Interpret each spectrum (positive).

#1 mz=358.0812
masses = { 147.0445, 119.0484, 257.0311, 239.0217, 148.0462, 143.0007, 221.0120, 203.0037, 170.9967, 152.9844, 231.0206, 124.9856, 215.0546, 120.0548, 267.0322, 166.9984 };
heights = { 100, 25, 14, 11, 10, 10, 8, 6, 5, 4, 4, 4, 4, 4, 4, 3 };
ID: Unassigned. RT 189 s.

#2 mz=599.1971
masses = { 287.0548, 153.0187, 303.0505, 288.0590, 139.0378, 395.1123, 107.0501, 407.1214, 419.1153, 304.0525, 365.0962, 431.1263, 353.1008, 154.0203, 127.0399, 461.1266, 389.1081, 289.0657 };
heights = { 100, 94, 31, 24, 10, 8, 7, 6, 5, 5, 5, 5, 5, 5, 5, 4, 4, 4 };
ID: Likely Phloretin + C-Hex, C-Hex, O=C(CCc1ccc(O)cc1)c1c(O)c(C2OC(CO)C(O)C(O)C2O)c(O)c(C2OC(CO)C(O)C(O)C2O)c1O (C27H34O15, [M+H]+). Class: Linear 1,3-diarylpropanoids. A better scan would help confirm this. RT 229 s.
Peak assignments: 303.0505 C15H11O7+; 287.0548 C15H11O6+; 153.0187 C7H5O4+; 127.0399 C6H7O3+; 107.0501 C7H7O+ hydroxybenzyl
Structure candidates for C27H34O15 [M+H]+, most likely first: 70% Phloretin + C-Hex, C-Hex, O=C(CCc1ccc(O)cc1)c1c(O)c(C2OC(CO)C(O)C(O)C2O)c(O)c(C2OC(CO)C(O)C(O)C2O)c1O; 3% O=C(CCc1cc(C2OC(CO)C(O)C(O)C2O)c(O)c(C2OC(CO)C(O)C(O)C2O)c1)c1c(O)cc(O)cc1O; 27% something else

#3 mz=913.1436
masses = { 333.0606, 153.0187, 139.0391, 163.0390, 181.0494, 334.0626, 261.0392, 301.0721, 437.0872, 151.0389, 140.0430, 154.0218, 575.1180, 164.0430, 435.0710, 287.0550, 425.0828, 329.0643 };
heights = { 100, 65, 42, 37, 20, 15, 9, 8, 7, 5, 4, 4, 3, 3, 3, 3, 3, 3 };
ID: Tentative composition C44H33O22+. RT 239 s.
Peak assignments: 437.0872 C23H17O9+; 333.0606 C16H13O8+; 301.0721 C16H13O6+; 261.0392 C13H9O6+; 181.0494 C9H9O4+; 163.0390 C9H7O3+; 153.0187 C7H5O4+; 151.0389 C8H7O3+; 139.0391 C7H7O3+
Structure candidates for C44H32O22 [M+H]+, most likely first: 21% O=C1C(O)=CC2(C3Oc4cc(O)cc(O)c4CC3OC(=O)c3cc(O)c(O)c(O)c3)C(=C1O)C(=O)C1(O)C(=O)C=C(C3Oc4cc(O)cc(O)c4CC3OC(=O)c3cc(O)c(O)c(O)c3)C12; 9% O=C1OC2Cc3c(O)cc(O)c(c3OC2c2cc(O)c(O)c(O)c2)C2c3c(O)cc(O)cc3OC(c3cc(O)c(O)c(O)c3Oc3cc1cc(O)c3O)C2OC(=O)c1cc(O)c(O)c(O)c1; 8% O=C(OC1Cc2c(O)cc3c(c2OC1c1cc(O)c(O)c(O)c1)C1c2c(O)cc(O)cc2OC(c2cc(O)c(O)c(O)c2)(O3)C1OC(=O)c1cc(O)c(O)c(O)c1)c1cc(O)c(O)c(O)c1; 6% O=C(OC1Cc2c(O)cc(O)cc2OC1C1=CC(=O)C2(O)C(=O)c3c(C4Oc5cc(O)cc(O)c5CC4OC(=O)c4cc(O)c(O)c(O)c4)cc(O)c(O)c3OC12)c1cc(O)c(O)c(O)c1; 56% something else

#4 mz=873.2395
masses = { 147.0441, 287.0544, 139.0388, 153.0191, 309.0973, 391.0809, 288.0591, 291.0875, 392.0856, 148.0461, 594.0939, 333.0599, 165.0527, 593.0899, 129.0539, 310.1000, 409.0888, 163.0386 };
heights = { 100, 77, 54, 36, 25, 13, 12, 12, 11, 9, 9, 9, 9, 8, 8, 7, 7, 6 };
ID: [M+H]+ of C41H44O21; a weak lead is CC1OC(Oc2cc(O)c3c(=O)c(OC4OCC(O)C(O)C4OC4OC(COC(=O)C=Cc5ccc(O)cc5)C(O)C(O)C4O)c(-c4ccc(O)cc4)oc3c2)C(O)C(O)C1O or something close to it. Class: Flavonoids. RT 278 s.
Peak assignments: 391.0809 C22H15O7+; 333.0599 C16H13O8+; 309.0973 C15H17O7+; 291.0875 C15H15O6+; 287.0544 C15H11O6+; 163.0386 C9H7O3+; 153.0191 C7H5O4+; 147.0441 C9H7O2+; 139.0388 C7H7O3+; 129.0539 C6H9O3+

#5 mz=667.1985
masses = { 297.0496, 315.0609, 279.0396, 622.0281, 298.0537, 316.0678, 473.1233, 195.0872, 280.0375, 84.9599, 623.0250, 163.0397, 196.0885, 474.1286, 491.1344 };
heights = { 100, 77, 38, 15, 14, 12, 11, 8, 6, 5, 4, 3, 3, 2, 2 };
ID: Ranked ion formulas (unconfirmed): C29H35N2O16+ (85% of fragment height). Assuming C29H35N2O16+: assigned ions: 473.1233 C27H21O8+, 316.0678 C12H14NO9+, 315.0609 C15H11N2O6+, 195.0872 C7H15O6+. RT 134 s.

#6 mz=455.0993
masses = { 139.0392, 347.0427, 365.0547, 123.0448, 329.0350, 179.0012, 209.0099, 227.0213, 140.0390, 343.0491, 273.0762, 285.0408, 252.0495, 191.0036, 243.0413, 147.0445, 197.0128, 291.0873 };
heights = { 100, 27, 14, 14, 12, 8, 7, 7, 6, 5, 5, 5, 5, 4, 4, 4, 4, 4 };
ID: By mass alone: 139.0392 C7H7O3+, 123.0448 C7H7O2+. RT 185 s.

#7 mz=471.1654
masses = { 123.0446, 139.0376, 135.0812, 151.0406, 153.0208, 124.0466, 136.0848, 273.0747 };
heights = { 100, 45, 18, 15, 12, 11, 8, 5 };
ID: Tentative composition C25H27O9+. RT 284 s.
Peak assignments: 135.0812 C9H11O+; 123.0446 C7H7O2+
Structure candidates for C25H26O9 [M+H]+, most likely first: 22% COc1cc(COC2Cc3c(O)cc(O)cc3OC2c2ccc(O)c(O)c2)cc(OC)c1OC; 78% something else

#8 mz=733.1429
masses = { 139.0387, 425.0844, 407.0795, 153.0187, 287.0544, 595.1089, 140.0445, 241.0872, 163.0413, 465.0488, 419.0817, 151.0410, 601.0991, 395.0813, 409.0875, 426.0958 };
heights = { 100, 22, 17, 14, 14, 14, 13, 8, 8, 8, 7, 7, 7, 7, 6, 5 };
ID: Tentative composition C36H29O17+. RT 272 s.
Peak assignments: 601.0991 C31H21O13+; 595.1089 C29H23O14+; 419.0817 C16H19O13+; 287.0544 C15H11O6+; 241.0872 C15H13O3+; 153.0187 C7H5O4+; 139.0387 C7H7O3+
Structure candidates for C36H28O17 [M+H]+, most likely first: 32% O=C(OC1Cc2c(O)cc(O)cc2OC1c1cc(O)c(O)c2c1C1C(C3Oc4cc(O)cc(O)c4CC3O)=CC(=O)C1(O)O2)c1cc(O)c(O)c(O)c1; 9% O=C(OC1Cc2c(O)cc(O)cc2OC1c1cc(O)c(O)c2c1C1C(=O)C(O)=CC1(C1Oc3cc(O)cc(O)c3CC1O)O2)c1cc(O)c(O)c(O)c1; 9% O=C(OC1Cc2c(O)cc(O)cc2OC1C12C=C(O)C(=O)C1c1c(C3Oc4cc(O)cc(O)c4CC3O)cc(O)c(O)c1O2)c1cc(O)c(O)c(O)c1; 9% O=C(OC1Cc2c(O)cc(O)cc2OC1c1cc2c(c(O)c1O)OC1(O)C(=O)C=C(C3Oc4cc(O)cc(O)c4CC3O)C21)c1cc(O)c(O)c(O)c1; 5% Oc1cc(O)c(C2c3c(O)cc4c(c3OC(c3cc(O)c(O)c(O)c3)C2O)C2c3c(O)cc(O)cc3OC(c3cc(O)c(O)c(O)c3)(O4)C2O)c(O)c1; 36% something else

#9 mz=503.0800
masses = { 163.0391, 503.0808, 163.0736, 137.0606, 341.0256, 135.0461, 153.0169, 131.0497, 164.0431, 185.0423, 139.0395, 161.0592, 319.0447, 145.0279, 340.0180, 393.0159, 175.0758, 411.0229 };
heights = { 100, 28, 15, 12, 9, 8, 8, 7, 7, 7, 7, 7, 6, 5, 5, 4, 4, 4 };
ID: [M+Na]+ of C21H20O13; a weak lead is Myricetin-3-O-galactoside, O=c1c(OC2OC(CO)C(O)C(O)C2O)c(-c2cc(O)c(O)c(O)c2)oc2cc(O)cc(O)c12 or something close to it. RT 213 s.
Peak assignments: 503.0808 precursor; 319.0447 C15H11O8+; 185.0423 C6H10NaO5+; 163.0736 C8H12NaO2+; 163.0391 C9H7O3+; 161.0592 C10H9O2+; 153.0169 C5H6NaO4+; 145.0279 C9H5O2+; 139.0395 C7H7O3+; 137.0606 C8H9O2+; 131.0497 C9H7O+
Structure candidates for C21H20O13 [M+Na]+, most likely first: 16% Myricetin-3-O-galactoside, O=c1c(OC2OC(CO)C(O)C(O)C2O)c(-c2cc(O)c(O)c(O)c2)oc2cc(O)cc(O)c12; 84% something else

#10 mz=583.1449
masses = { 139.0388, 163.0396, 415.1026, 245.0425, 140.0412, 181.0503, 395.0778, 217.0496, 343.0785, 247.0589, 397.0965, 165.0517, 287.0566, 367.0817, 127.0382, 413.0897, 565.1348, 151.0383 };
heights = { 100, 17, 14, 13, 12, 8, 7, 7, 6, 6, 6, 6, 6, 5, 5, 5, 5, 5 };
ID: Ion C29H27O13+, likely [M+H]+ of C29H26O13; structure open. Class: Flavonoids. RT 179 s.
Peak assignments: 565.1348 C29H25O12+ (H2O lost); 415.1026 C21H19O9+; 395.0778 C21H15O8+; 367.0817 C20H15O7+; 287.0566 C15H11O6+; 217.0496 C12H9O4+; 181.0503 C9H9O4+; 163.0396 C9H7O3+; 151.0383 C8H7O3+; 139.0388 C7H7O3+; 127.0382 C6H7O3+

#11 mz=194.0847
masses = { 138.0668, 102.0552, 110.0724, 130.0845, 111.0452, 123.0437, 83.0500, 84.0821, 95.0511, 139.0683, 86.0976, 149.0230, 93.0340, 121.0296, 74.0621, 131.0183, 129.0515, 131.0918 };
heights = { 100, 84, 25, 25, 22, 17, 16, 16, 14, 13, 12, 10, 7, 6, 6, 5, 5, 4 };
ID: Tentative composition C7H16NO3S+. This spectrum alone may not be enough to confirm it. RT 17 s.

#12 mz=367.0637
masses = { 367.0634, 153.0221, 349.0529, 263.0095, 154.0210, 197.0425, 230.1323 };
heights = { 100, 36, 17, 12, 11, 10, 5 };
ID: Ion formula C14H16NaO10+; adduct and structure open. RT 27 s.

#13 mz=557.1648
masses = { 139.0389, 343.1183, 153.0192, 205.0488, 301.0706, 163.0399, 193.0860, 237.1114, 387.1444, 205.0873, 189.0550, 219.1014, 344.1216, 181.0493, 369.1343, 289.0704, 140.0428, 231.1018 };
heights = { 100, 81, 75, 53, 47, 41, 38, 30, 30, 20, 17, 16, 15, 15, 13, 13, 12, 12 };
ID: Ion C28H29O12+, likely [M+H]+ of C28H28O12; structure open. RT 265 s.
Peak assignments: 387.1444 C21H23O7+; 369.1343 C21H21O6+; 343.1183 C19H19O6+; 301.0706 C16H13O6+; 289.0704 C15H13O6+; 231.1018 C14H15O3+; 219.1014 C13H15O3+; 193.0860 C11H13O3+; 189.0550 C11H9O3+; 181.0493 C9H9O4+; 163.0399 C9H7O3+; 153.0192 C7H5O4+; 139.0389 C7H7O3+

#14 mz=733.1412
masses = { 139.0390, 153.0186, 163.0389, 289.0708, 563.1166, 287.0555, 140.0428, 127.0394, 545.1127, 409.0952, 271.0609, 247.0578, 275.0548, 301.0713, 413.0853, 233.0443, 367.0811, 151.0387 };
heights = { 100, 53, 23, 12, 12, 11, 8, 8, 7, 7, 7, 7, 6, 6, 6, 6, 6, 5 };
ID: Ion C36H29O17+, likely [M+H]+ of C36H28O17; structure open. RT 208 s.
Peak assignments: 367.0811 C20H15O7+; 301.0713 C16H13O6+; 289.0708 C15H13O6+; 287.0555 C15H11O6+; 275.0548 C14H11O6+; 271.0609 C15H11O5+; 233.0443 C12H9O5+; 163.0389 C9H7O3+; 153.0186 C7H5O4+; 151.0387 C8H7O3+; 139.0390 C7H7O3+; 127.0394 C6H7O3+
Structure candidates for C36H28O17 [M+H]+, most likely first: 40% O=C(OC1Cc2c(O)cc(O)cc2OC1c1cc(O)c(O)c2c1C1C(C3Oc4cc(O)cc(O)c4CC3O)=CC(=O)C1(O)O2)c1cc(O)c(O)c(O)c1; 10% O=C(OC1Cc2c(O)cc(O)cc2OC1c1cc(O)c(O)c2c1C1C(=O)C(O)=CC1(C1Oc3cc(O)cc(O)c3CC1O)O2)c1cc(O)c(O)c(O)c1; 8% O=C(OC1Cc2c(O)cc(O)cc2OC1C12C=C(O)C(=O)C1c1c(C3Oc4cc(O)cc(O)c4CC3O)cc(O)c(O)c1O2)c1cc(O)c(O)c(O)c1; 6% O=C(OC1Cc2c(O)cc(O)cc2OC1c1cc2c(c(O)c1O)OC1(O)C(=O)C=C(C3Oc4cc(O)cc(O)c4CC3O)C21)c1cc(O)c(O)c(O)c1; 36% something else

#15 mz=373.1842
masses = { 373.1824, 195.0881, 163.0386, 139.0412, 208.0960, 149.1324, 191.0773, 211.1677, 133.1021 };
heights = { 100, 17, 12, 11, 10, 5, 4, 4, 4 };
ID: By mass alone: 149.1324 C11H17+, 133.1021 C10H13+. RT 181 s.

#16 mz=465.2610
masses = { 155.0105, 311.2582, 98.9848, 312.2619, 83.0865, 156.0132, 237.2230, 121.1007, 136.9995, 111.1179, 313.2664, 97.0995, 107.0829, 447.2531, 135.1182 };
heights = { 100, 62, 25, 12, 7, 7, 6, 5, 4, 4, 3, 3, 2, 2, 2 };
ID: Tentatively the lipid LPG 16:1 (C22H43O9P, [M+H-H2O]+). RT 417 s.
Peak assignments: 311.2582 C19H35O3+; 155.0105 C3H8O5P+; 136.9995 C3H6O4P+; 121.1007 C9H13+; 98.9848 H4O4P+; 83.0865 C6H11+

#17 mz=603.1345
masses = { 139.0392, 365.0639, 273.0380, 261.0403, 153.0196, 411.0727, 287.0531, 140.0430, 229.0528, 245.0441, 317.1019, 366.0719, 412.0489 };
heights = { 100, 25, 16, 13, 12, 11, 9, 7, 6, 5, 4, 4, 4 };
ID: Ion C28H27O15+, likely [M+H]+ of C28H26O15; structure open. RT 234 s.
Peak assignments: 411.0727 C21H15O9+; 317.1019 C17H17O6+; 261.0403 C13H9O6+; 245.0441 C13H9O5+; 139.0392 C7H7O3+

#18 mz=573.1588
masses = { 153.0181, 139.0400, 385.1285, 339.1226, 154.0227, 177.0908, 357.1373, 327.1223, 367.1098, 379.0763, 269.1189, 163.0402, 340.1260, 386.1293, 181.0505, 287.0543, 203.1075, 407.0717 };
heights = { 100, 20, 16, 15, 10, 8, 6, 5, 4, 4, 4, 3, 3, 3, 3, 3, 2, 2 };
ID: Tentative composition C26H30NaO13+. Another ion of the same compound would help confirm this. RT 239 s.
Peak assignments: 385.1285 C21H21O7+; 339.1226 C20H19O5+; 177.0908 C11H13O2+; 153.0181 C7H5O4+; 139.0400 C7H7O3+

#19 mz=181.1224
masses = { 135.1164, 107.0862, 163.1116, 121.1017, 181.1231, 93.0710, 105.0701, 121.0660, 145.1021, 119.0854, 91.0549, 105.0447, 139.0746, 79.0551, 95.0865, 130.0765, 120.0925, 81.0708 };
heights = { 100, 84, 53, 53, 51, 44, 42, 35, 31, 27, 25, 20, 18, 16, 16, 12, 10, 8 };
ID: Likely Dihydroactinidiolide, CC1(C)CCCC2(C)OC(=O)C=C12 (C11H16O2, [M+H]+). Class: Benzofurans. RT 309 s.
Peak assignments: 181.1231 precursor; 163.1116 C11H15O+ (H2O lost); 145.1021 C11H13+ (2 H2O lost); 139.0746 C8H11O2+ (C3H6 lost); 135.1164 C10H15+ (CH2O2 lost); 121.1017 C9H13+ (C2H4O2 lost); 119.0854 C9H11+ (C2H6O2 lost); 107.0862 C8H11+ (C3H6O2 lost); 105.0701 C8H9+ (C3H8O2 lost); 95.0865 C7H11+ (C4H6O2 lost); 93.0710 C7H9+ (C4H8O2 lost); 91.0549 C7H7+ (C4H10O2 lost); 81.0708 C6H9+; 79.0551 C6H7+
Structure candidates for C11H16O2 [M+H]+, most likely first: 81% Dihydroactinidiolide, CC1(C)CCCC2(C)OC(=O)C=C12; 19% something else

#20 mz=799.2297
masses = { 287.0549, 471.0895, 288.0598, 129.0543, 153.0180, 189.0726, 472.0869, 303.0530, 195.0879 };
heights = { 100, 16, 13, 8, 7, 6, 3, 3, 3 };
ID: [M+H]+ of C35H42O21; a weak lead is CC(=O)OC1C(C)OC(OCC2OC(Oc3c(-c4ccc(O)cc4)oc4cc(O)cc(O)c4c3=O)C(O)C(O)C2O)C(O)C1OC1OC(CO)C(O)C(O)C1O or something close to it. RT 236 s.
Peak assignments: 287.0549 C15H11O6+; 153.0180 C7H5O4+; 129.0543 C6H9O3+

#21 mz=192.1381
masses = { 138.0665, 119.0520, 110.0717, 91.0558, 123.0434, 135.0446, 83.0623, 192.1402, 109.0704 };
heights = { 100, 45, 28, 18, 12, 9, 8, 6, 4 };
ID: Tentative composition C12H18NO+. Some main peaks are unassigned, so the spectrum may be mixed. RT 314 s.

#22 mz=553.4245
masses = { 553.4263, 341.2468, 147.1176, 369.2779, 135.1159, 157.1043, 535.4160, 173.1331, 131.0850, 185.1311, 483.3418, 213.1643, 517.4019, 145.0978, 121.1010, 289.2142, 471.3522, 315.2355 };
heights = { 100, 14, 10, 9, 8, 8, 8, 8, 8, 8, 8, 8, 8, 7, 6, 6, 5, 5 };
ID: Tentative composition C36H57O4+. RT 403 s.

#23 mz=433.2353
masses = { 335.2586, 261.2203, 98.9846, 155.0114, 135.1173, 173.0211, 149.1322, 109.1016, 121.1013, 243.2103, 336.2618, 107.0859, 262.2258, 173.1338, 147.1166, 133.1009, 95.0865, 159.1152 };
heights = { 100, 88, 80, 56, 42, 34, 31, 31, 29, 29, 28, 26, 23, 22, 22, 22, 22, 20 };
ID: Ion C21H38O7P+, likely [M+H]+ of C21H37O7P; structure open. Class: Glycerophospholipids. RT 407 s.
Peak assignments: 335.2586 C21H35O3+ (H3PO4 lost); 243.2103 C18H27+; 173.0211 C3H10O6P+; 155.0114 C3H8O5P+; 149.1322 C11H17+; 147.1166 C11H15+; 135.1173 C10H15+; 133.1009 C10H13+; 121.1013 C9H13+; 109.1016 C8H13+; 107.0859 C8H11+; 98.9846 H4O4P+; 95.0865 C7H11+

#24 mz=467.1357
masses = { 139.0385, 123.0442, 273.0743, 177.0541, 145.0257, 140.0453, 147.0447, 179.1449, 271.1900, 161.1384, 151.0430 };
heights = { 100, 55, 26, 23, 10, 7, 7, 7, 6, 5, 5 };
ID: Likely COc1cc(C=CC(=O)OC2Cc3c(O)cc(O)cc3OC2c2ccc(O)c(O)c2)ccc1O (C25H22O9, [M+H]+). RT 275 s.
Peak assignments: 177.0541 C10H9O3+ feruloyl acylium; 147.0447 C9H7O2+ coumaroyl acylium; 139.0385 C7H7O3+; 123.0442 C7H7O2+ from *c1ccc(O)c(OC)c1
Structure candidates for C25H22O9 [M+H]+, most likely first: 74% COc1cc(C=CC(=O)OC2Cc3c(O)cc(O)cc3OC2c2ccc(O)c(O)c2)ccc1O; 26% something else

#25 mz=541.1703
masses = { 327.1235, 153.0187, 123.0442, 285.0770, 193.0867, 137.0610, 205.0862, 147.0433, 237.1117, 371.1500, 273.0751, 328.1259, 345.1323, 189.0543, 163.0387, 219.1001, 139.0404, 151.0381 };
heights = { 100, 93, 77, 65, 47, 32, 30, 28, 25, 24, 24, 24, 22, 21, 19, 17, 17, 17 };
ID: Ion C28H29O11+, likely [M+H]+ of C28H28O11; structure open. RT 286 s.
Peak assignments: 371.1500 C21H23O6+; 345.1323 C19H21O6+; 327.1235 C19H19O5+; 285.0770 C16H13O5+; 273.0751 C15H13O5+; 237.1117 C13H17O4+; 205.0862 C12H13O3+; 193.0867 C11H13O3+; 189.0543 C11H9O3+; 163.0387 C9H7O3+; 153.0187 C7H5O4+; 123.0442 C7H7O2+

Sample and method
Source given for the study: food metagenome
Mass spectrometer: maXis
Material: High Mountain Nilgiri
Method: dilution 5x
Project: GFOP - subsets - Qemistree
